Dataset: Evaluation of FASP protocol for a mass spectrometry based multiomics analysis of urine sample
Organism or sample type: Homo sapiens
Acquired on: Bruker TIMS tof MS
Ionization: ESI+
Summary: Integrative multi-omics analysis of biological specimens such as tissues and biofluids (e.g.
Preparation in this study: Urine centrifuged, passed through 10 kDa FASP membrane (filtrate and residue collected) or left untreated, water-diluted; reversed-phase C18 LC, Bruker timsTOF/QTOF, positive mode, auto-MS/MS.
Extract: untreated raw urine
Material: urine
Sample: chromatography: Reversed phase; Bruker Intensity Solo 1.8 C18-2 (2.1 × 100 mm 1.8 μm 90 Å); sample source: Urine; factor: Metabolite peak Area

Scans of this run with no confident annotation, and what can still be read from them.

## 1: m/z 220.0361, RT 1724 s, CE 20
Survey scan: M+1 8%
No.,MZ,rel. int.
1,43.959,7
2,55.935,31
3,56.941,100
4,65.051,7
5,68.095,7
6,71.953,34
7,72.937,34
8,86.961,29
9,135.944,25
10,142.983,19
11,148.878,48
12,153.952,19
Reads as inorganic or metal-containing ion.

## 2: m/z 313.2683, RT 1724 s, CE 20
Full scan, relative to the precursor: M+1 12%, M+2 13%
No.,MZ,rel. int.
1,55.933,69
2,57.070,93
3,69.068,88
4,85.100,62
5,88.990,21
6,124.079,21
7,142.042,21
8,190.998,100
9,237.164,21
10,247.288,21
The ion is C19H37O3+. A better scan would help confirm this.

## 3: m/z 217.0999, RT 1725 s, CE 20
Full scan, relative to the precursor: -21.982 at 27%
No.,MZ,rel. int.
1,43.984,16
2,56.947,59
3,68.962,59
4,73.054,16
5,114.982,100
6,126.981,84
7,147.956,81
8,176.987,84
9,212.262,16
Reads as inorganic or metal-containing ion. A better scan would help confirm this.

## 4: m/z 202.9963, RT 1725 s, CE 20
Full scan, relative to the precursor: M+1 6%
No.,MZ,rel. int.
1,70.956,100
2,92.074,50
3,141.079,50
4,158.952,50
Reads as inorganic or metal-containing ion. A better scan would help confirm this.

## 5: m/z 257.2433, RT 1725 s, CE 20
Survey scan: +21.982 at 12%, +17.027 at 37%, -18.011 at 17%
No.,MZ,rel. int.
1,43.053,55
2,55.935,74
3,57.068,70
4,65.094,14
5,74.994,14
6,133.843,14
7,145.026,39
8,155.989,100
Best ion formula, uncertain: C16H33O2+. A better scan would help confirm this. Much of the strong signal is not assigned to this ion.

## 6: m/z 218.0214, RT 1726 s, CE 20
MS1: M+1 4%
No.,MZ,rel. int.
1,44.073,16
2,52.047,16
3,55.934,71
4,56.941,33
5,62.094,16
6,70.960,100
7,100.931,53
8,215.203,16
Reads as inorganic or metal-containing ion.

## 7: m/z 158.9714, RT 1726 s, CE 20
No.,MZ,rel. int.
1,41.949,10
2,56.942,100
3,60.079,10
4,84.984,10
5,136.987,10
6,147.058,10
Reads as inorganic or metal-containing ion.

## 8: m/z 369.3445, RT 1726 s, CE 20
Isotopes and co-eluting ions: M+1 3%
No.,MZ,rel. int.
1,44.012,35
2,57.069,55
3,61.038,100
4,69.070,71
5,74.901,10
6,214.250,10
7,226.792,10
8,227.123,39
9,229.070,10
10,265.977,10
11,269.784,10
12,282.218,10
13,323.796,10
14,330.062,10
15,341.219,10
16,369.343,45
Ranked ion formulas (unconfirmed): C22H45N2O2+ (51% of fragment height). The first would be C22H44N2O2 as [M+H]+. If C22H45N2O2+: main product ions: 214.250 C14H32N+, 69.070 C5H9+, 57.069 C4H9+, 44.012 CH2NO+.

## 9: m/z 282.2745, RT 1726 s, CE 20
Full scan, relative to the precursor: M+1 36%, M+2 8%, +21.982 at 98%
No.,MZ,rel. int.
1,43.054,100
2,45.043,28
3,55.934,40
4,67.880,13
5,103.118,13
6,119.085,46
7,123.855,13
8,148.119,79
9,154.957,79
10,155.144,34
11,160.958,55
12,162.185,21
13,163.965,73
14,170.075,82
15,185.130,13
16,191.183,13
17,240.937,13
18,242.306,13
Best ion formula, uncertain: C18H36NO+. A better scan would help confirm this. Much of the strong signal is not assigned to this ion.

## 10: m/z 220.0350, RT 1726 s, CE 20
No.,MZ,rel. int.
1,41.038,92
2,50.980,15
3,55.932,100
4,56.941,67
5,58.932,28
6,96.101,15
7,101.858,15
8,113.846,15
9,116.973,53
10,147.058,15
Reads as inorganic or metal-containing ion.

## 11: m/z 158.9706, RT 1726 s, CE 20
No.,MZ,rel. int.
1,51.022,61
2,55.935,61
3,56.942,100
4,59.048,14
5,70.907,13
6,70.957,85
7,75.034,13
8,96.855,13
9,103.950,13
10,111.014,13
Likely iron adduct ion: FeC4H7O3+.

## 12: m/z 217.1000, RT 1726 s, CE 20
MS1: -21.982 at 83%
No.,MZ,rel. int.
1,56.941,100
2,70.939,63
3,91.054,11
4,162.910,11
Reads as inorganic or metal-containing ion. A better scan would help confirm this.

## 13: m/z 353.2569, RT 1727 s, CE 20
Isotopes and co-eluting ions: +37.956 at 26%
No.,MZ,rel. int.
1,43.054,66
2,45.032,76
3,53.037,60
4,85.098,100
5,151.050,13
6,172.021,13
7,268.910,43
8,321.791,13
Small ions: 45.032 C2H5O+, 43.054 C3H7+.

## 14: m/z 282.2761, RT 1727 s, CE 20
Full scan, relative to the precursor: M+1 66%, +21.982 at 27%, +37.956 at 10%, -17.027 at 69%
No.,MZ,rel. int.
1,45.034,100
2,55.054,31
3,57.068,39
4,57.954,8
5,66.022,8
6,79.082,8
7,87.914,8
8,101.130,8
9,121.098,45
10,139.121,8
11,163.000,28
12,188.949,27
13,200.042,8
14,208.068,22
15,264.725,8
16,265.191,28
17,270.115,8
Small ions: 57.068 C4H9+, 55.054 C4H7+, 45.034 C2H5O+.

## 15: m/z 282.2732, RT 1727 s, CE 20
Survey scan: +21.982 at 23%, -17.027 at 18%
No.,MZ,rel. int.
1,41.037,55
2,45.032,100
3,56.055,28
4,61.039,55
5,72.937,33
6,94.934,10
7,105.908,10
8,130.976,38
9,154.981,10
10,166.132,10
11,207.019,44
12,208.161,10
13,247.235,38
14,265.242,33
Precursor loses H2O + NH3 to 247.235. Small ions: 45.032 C2H5O+, 41.037 C3H5+.

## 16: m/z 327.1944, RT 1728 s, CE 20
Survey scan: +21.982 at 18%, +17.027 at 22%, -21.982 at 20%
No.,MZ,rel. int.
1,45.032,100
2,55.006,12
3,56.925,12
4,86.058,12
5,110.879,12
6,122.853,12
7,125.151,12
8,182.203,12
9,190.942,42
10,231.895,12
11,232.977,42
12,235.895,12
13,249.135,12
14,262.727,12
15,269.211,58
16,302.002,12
Small ions: 86.058 C4H8NO+, 45.032 C2H5O+.

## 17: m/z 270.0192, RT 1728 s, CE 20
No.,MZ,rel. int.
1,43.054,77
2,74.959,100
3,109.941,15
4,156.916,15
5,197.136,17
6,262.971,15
Reads as inorganic or metal-containing ion.

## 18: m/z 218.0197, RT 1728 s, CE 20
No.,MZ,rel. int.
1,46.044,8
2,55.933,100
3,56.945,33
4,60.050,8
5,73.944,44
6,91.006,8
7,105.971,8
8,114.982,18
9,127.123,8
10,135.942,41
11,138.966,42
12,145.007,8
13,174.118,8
Reads as inorganic or metal-containing ion.

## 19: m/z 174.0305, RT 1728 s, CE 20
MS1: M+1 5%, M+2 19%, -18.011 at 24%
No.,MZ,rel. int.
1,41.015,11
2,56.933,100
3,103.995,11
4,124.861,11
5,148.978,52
Reads as inorganic or metal-containing ion.
